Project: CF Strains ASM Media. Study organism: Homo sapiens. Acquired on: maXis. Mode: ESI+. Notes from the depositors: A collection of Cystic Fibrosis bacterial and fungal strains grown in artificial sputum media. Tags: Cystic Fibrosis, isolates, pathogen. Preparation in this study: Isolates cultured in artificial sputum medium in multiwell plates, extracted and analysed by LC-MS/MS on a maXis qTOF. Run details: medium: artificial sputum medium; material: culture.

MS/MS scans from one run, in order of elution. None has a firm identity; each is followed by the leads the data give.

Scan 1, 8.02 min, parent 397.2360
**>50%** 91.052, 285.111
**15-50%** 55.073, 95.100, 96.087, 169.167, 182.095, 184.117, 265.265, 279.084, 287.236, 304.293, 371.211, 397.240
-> Not annotated.

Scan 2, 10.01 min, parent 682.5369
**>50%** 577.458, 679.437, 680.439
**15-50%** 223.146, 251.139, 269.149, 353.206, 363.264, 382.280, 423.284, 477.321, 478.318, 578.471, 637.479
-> Neutral losses: C2H7N to 637.479.

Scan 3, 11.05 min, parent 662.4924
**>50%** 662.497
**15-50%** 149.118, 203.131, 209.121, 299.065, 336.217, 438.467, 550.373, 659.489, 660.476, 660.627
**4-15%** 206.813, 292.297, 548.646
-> Best ion formula, uncertain: C37H69NNaO7+. Another ion of the same compound would help confirm this.

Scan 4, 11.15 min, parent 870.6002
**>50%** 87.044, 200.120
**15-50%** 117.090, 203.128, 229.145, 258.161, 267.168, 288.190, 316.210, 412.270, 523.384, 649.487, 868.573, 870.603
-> Small ions: 87.044 C4H7O2+.
